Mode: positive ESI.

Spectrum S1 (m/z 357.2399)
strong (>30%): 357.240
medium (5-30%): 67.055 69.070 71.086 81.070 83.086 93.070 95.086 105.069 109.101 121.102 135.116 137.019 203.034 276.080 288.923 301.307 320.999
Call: Tentative composition C21H34NaO3+. May be an in-source fragment. (p = 0.54). Eluted at 310 s.
Fragment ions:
- 67.055 = C5H7+
- 69.070 = C5H9+
- 71.086 = C5H11+
- 81.070 = C6H9+
- 83.086 = C6H11+
- 93.070 = C7H9+
- 95.086 = C7H11+
- 105.069 = C8H9+
- 109.101 = C8H13+
- 121.102 = C9H13+
- 135.116 = C10H15+
- 357.240 = precursor

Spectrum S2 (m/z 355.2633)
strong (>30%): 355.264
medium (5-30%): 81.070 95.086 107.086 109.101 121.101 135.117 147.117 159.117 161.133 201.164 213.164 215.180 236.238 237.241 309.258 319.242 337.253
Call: [M+H-2H2O]+ of C24H38O4; probably 12-Ketolithocholic acid, CC(CCC(=O)O)C1CCC2C3CCC4CC(O)CCC4(C)C3CC(=O)C12C or a near isomer. Class: Steroids and steroid derivatives. (p = 0.82). Eluted at 265 s.
Fragment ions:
- 81.070 = C6H9+
- 95.086 = C7H11+
- 107.086 = C8H11+
- 109.101 = C8H13+
- 121.101 = C9H13+
- 135.117 = C10H15+
- 147.117 = C11H15+
- 159.117 = C12H15+
- 161.133 = C12H17+
- 201.164 = C15H21+
- 213.164 = C16H21+
- 215.180 = C16H23+
- 309.258 = C23H33+
- 319.242 = C24H31+
- 337.253 = C24H33O+
- 355.264 = precursor
Structure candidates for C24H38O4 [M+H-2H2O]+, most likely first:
- 12-Ketolithocholic acid, CC(CCC(=O)O)C1CCC2C3CCC4CC(O)CCC4(C)C3CC(=O)C12C (0.44)
- CC(CC(O)C(=O)O)C1CCC2C3CCC4CCCCC4(C)C3CC(=O)C12C (0.05)
- not listed (0.51)

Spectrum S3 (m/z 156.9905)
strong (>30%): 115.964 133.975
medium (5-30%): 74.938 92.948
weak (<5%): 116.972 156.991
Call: Likely inorganic or metal-containing ion. (p = 0.80). Eluted at 335 s.

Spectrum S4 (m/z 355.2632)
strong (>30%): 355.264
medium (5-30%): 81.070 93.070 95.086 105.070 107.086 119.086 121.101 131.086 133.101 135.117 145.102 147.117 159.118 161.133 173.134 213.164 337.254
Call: Neutral losses: H2O to 337.254. By mass alone: 161.133 C12H17+, 147.117 C11H15+, 145.102 C11H13+, 135.117 C10H15+, 133.101 C10H13+, 131.086 C10H11+, 121.101 C9H13+, 119.086 C9H11+, 107.086 C8H11+, 105.070 C8H9+, 95.086 C7H11+, 93.070 C7H9+, 81.070 C6H9+. Eluted at 248 s.

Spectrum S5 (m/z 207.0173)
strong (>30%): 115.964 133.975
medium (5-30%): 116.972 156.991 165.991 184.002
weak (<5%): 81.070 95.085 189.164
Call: Likely inorganic or metal-containing ion. This scan alone may not settle the call. (p = 0.78). Eluted at 328 s.

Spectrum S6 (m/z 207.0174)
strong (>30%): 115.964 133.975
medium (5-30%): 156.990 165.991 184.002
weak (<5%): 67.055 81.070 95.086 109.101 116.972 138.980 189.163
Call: Likely inorganic or metal-containing ion. This scan alone may not settle the call. (p = 0.78). Eluted at 312 s.

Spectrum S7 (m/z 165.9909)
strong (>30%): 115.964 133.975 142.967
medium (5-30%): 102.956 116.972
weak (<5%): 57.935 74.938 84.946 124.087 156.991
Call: Likely inorganic or metal-containing ion. (p = 0.80). Eluted at 301 s.

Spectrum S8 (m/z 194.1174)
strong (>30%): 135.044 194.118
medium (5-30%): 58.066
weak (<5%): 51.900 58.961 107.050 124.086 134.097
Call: Tentatively (4-carboxyphenyl)methyl-trimethylazanium, C[N+](C)(C)Cc1ccc(C(=O)O)cc1 (C11H16NO2, [M]+). (p = 0.58). Eluted at 259 s.
Fragment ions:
- 58.066 = C3H8N+
- 107.050 = C7H7O+
- 134.097 = C9H12N+
- 135.044 = C8H7O2+
- 194.118 = precursor
Structure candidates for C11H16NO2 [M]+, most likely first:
- (4-carboxyphenyl)methyl-trimethylazanium, C[N+](C)(C)Cc1ccc(C(=O)O)cc1 (0.58)
- (3-carboxyphenyl)methyl-trimethylazanium, C[N+](C)(C)Cc1cccc(C(=O)O)c1 (0.06)
- not listed (0.36)

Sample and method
Organism or sample type: Homo sapiens
MS platform: Q Exactive
Study design: Pilot metabolomics of people with rheumatoid arthritis on a diet intervention. Feces, blood plasma and blood serum were sampled before (day -14), at start (day 0) and after (day +14) the diet.
Clinical group: rheumatoid arthritis
Treatment: Rox diet
Material: feces
Time: 14 days before diet
Title: Pilot Data - Human Rheumatoid arthritis
Repository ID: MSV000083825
